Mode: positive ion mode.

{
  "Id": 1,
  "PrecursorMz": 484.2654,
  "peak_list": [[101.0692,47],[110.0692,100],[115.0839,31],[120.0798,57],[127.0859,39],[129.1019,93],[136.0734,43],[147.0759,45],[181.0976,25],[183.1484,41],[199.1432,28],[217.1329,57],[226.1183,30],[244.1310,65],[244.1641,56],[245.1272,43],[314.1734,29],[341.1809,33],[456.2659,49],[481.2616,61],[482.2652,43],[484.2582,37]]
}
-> Losses from the precursor: CO to 456.2659. Fragments with one fitting formula: 115.0839 C5H11N2O+, 101.0692 C4H9N2O+. Retention time: 4.4 min.

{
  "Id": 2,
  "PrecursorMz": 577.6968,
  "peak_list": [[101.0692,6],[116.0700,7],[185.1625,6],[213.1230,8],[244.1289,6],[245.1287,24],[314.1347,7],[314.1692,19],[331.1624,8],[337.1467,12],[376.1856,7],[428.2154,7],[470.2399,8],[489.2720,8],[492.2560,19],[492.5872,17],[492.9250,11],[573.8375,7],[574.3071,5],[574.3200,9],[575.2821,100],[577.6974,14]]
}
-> Fragments with one fitting formula: 116.0700 C5H10NO2+, 101.0692 C4H9N2O+. Retention time: 4.4 min.

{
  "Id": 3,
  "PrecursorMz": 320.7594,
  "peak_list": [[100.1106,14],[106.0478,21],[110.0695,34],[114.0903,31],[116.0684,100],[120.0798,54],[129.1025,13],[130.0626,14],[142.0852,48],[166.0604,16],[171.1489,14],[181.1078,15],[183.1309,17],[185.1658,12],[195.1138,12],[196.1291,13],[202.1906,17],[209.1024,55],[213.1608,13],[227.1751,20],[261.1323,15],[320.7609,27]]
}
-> Fragments with one fitting formula: 116.0684 C5H10NO2+, 106.0478 C3H8NO3+, 100.1106 C6H14N+. Retention time: 4.8 min.

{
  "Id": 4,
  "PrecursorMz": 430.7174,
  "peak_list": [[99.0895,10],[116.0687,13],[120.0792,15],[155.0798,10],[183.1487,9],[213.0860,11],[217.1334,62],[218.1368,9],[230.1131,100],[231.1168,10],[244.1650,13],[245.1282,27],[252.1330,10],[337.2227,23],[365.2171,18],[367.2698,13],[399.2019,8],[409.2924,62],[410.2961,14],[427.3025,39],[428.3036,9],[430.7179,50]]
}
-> Fragments with one fitting formula: 116.0687 C5H10NO2+, 99.0895 C5H11N2+. Retention time: 5.0 min.

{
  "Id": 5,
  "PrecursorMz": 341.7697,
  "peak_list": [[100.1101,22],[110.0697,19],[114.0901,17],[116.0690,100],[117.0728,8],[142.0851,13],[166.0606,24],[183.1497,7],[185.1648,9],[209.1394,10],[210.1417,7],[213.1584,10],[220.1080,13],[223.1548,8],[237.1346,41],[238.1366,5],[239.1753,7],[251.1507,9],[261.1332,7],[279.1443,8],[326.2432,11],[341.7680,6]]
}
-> Fragments with one fitting formula: 116.0690 C5H10NO2+, 100.1101 C6H14N+. Retention time: 5.2 min.

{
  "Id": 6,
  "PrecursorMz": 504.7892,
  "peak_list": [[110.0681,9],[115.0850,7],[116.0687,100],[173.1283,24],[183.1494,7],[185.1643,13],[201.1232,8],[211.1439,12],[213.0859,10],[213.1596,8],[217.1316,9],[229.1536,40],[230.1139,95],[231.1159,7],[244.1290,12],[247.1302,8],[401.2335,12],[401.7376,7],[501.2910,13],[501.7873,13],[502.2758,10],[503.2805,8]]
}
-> Fragments with one fitting formula: 116.0687 C5H10NO2+, 115.0850 C5H11N2O+. Retention time: 5.3 min.

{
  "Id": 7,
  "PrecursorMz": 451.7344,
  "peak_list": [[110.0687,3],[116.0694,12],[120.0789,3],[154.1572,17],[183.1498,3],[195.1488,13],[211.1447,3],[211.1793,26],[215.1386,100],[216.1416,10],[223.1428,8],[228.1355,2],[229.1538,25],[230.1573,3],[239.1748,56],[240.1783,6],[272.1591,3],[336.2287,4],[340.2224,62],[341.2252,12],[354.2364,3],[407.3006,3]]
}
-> Fragments with one fitting formula: 154.1572 C10H20N+, 116.0694 C5H10NO2+. Retention time: 5.4 min.

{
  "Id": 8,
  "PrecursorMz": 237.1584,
  "peak_list": [[98.0562,5],[109.0990,7,"C8H13+ (loss of C5H8N2O2)"],[110.0580,27,"C6H8NO+ (loss of C7H13NO)"],[111.0541,5,"C5H7N2O+ (loss of C8H14O)"],[116.0497,5,"C8H6N+ (loss of C5H15NO2)"],[117.0684,6,"C9H9+ (loss of C4H12N2O2)"],[120.0785,9,"C8H10N+ (loss of C5H11NO2)"],[121.0964,5,"C4H13N2O2+ (loss of C9H8)"],[129.0675,9,"C10H9+ (loss of C3H12N2O2)"],[131.0477,5],[138.0889,5,"C8H12NO+ (loss of C5H9NO)"],[139.0854,100,"C7H11N2O+ (loss of C6H10O)"],[140.0888,12],[157.0898,7],[158.0920,5],[165.0675,7],[172.0582,5],[177.1321,8],[179.1541,5,"C11H19N2+ (loss of C2H2O2)"],[194.0963,5],[234.1253,6],[234.2153,6]]
}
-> C13H21N2O2+; most likely C13H20N2O2 as [M+H]+. No structure assigned. This scan alone may not settle the call. Retention time: 6.0 min.
Ranked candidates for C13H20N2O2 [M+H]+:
  Pyrrolizixenamide A, CCCCCC(=O)NC1=CC(=O)C2CCCN12, p=0.13
  CCC(CC)C(=O)N1CCc2c(C)noc2C1, p=0.04
  Cc1noc2c1CCN(C(=O)CC(C)(C)C)C2, p=0.04
  other, p=0.79

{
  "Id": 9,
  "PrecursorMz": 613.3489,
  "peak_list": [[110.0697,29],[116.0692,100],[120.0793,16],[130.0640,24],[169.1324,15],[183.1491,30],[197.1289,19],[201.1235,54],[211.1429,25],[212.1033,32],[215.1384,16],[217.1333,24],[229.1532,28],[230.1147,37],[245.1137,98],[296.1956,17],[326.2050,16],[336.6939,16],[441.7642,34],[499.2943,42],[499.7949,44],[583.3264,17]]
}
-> Fragments with one fitting formula: 116.0692 C5H10NO2+. Retention time: 6.3 min.

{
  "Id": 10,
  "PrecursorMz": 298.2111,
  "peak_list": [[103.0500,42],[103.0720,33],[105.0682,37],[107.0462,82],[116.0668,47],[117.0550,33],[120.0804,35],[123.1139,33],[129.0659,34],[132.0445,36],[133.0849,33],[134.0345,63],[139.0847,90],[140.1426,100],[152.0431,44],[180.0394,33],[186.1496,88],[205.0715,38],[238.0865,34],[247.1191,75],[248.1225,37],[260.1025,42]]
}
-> Fragments with one fitting formula: 140.1426 C9H18N+. Retention time: 6.4 min.

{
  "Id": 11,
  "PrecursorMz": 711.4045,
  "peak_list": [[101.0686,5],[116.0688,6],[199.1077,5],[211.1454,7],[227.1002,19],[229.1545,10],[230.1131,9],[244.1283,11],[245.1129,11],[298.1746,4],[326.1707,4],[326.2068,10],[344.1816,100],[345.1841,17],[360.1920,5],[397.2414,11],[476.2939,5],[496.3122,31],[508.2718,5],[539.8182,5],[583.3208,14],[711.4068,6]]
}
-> Fragments with one fitting formula: 116.0688 C5H10NO2+, 101.0686 C4H9N2O+. Retention time: 6.5 min.

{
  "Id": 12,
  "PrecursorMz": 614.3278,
  "peak_list": [[116.0692,30,"C5H10NO2+"],[120.0794,9,"C8H10N+"],[136.0752,10,"C8H10NO+"],[183.1495,59,"C10H19N2O+"],[185.1624,11,"C10H21N2O+"],[199.1073,9,"C9H15N2O3+"],[211.1436,73,"C11H19N2O2+"],[213.1564,9],[217.1337,9,"C13H17N2O+"],[227.1027,13],[229.1534,38,"C11H21N2O3+"],[259.1234,9],[261.1343,100],[262.1373,17],[289.1306,72,"C19H17N2O+"],[290.1315,10],[326.2068,64],[327.2116,8],[344.1815,19],[386.1798,14,"C19H24N5O4+"],[583.3237,8],[614.3258,9,"precursor"]]
}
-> Ion formula probably C30H44N7O7+. Retention time: 6.6 min.

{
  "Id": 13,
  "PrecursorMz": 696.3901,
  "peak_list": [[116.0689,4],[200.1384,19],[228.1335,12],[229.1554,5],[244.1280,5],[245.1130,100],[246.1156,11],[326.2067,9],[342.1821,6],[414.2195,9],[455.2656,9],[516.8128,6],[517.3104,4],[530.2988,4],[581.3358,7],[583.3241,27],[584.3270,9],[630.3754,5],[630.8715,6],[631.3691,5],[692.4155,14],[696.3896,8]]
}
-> No annotation. Retention time: 6.7 min.

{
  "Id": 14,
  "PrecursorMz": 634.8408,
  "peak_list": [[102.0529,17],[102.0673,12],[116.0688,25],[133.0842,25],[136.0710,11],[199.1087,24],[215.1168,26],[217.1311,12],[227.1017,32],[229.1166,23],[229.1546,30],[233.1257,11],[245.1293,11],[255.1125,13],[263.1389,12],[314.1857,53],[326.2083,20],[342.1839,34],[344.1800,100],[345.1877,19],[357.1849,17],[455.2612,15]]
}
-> Fragments with one fitting formula: 116.0688 C5H10NO2+, 102.0529 C4H8NO2+. Retention time: 6.9 min.

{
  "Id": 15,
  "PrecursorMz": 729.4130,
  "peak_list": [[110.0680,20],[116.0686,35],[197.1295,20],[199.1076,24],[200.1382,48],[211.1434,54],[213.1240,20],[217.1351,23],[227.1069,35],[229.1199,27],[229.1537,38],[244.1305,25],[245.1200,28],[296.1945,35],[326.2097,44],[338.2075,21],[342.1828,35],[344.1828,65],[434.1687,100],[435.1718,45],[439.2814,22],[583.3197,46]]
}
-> Fragments with one fitting formula: 116.0686 C5H10NO2+. Retention time: 6.9 min.

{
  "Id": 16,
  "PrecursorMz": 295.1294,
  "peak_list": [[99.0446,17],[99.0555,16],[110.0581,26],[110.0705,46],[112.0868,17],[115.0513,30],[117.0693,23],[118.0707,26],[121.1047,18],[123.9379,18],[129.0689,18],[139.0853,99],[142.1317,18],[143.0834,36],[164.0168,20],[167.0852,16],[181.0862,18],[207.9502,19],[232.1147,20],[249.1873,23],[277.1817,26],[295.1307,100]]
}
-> Composition C17H20NaO3+; not identified further. This ion alone may not settle the call. Some main peaks are unassigned, so the spectrum may be mixed. Retention time: 7.4 min.

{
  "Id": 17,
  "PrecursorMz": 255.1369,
  "peak_list": [[95.0837,20,"C7H11+ (loss of C10H8O2)"],[105.0677,17,"C8H9+ (loss of C9H10O2)"],[111.0432,20,"C6H7O2+ (loss of C11H12)"],[117.0683,65,"C9H9+ (loss of C8H10O2)"],[122.0583,24],[124.1117,17],[125.0604,25],[129.0679,100,"C10H9+ (loss of C7H10O2)"],[138.0524,27],[141.0696,22,"C11H9+ (loss of C6H10O2)"],[155.0855,28,"C12H11+ (loss of C5H8O2)"],[165.0697,34,"C13H9+ (loss of C4H10O2)"],[166.0754,18],[167.0849,34,"C13H11+ (loss of C4H8O2)"],[179.0850,17,"C14H11+ (loss of C3H8O2)"],[180.0981,20],[183.0791,35,"C13H11O+ (loss of C4H8O)"],[195.1191,20],[202.0872,20],[207.1187,41],[213.0584,20],[252.1961,47]]
}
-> Ion formula probably C17H19O2+. Retention time: 7.4 min.

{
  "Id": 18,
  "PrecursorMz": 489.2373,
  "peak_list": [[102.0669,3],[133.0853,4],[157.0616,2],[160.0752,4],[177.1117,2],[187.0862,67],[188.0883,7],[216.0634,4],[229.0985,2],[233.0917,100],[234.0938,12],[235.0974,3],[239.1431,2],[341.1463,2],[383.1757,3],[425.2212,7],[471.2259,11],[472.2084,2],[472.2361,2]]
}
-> Ranked ion formulas (unconfirmed): C17H37N4O12+ 0.45; C22H37N2O10+ 0.23; C26H37N2O5S+ 0.14. Losses from the precursor: H2O to 471.2259. Retention time: 7.8 min.

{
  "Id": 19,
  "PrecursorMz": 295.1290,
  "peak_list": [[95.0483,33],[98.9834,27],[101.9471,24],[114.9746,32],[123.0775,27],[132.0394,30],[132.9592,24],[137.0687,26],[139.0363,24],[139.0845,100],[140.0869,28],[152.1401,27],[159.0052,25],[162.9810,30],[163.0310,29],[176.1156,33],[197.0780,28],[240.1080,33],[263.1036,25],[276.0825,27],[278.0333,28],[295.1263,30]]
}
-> Composition C17H20NaO3+; not identified further. This ion alone may not settle the call. Some main peaks are unassigned, so the spectrum may be mixed. Retention time: 7.9 min.

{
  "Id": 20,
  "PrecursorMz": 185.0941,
  "peak_list": [[97.9679,16],[101.9493,10],[115.0527,71,"C9H7+ (loss of C4H6O)"],[116.0565,11],[116.9709,12],[127.0534,10,"C10H7+ (loss of C3H6O)"],[128.0614,55],[128.9380,10],[129.0667,30],[141.0697,25,"C11H9+ (loss of C2H4O)"],[143.0844,14,"C11H11+ (loss of C2H2O)"],[152.0608,29],[153.0679,100,"C12H9+ (loss of CH4O)"],[154.0743,21],[155.0593,27],[155.0839,40,"C12H11+ (loss of CH2O)"],[156.0882,23],[164.0628,12],[165.0702,65],[179.0615,9],[182.0715,10],[183.0812,18]]
}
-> Ion formula probably C13H13O+. Retention time: 8.0 min.

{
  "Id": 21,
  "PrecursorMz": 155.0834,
  "peak_list": [[95.0466,3],[102.0422,3],[105.0435,5],[112.9564,3],[115.0535,60,"C9H7+ (loss of C3H4)"],[116.0576,11],[117.0672,5,"C9H9+ (loss of C3H2)"],[126.0461,12],[127.0529,24,"C10H7+ (loss of C2H4)"],[128.0604,77],[129.0438,3],[129.0677,35,"C10H9+ (loss of C2H2)"],[130.0728,7],[139.0546,4,"C11H7+ (loss of CH4)"],[141.0678,4],[142.0766,3],[145.0640,4],[150.0448,4],[151.0527,6],[152.0610,32],[153.0689,100],[155.0832,60,"precursor"]]
}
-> Composition C12H11+; not identified further. Retention time: 8.1 min.

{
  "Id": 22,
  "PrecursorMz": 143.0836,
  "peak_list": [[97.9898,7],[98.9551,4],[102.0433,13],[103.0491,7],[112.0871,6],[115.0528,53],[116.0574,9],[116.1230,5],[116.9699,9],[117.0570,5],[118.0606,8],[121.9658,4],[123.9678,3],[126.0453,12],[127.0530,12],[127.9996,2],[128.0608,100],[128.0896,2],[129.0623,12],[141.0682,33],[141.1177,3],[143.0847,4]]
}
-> Ranked ion formulas (unconfirmed): C11H11+ 0.52. Assuming C11H11+: fragment formulas: 127.0530 C10H7+, 115.0528 C9H7+. Losses from the precursor: C2H4 to 115.0528. Retention time: 8.2 min.

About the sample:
Source: Photorhabdus
Mass spectrometer: impact
Preparation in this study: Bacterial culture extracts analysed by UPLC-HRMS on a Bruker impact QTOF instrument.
Title: Xenorhabdus Photorhabdus GoetheUni
Keywords: Xenorhabdus, Photorhabus
Accession: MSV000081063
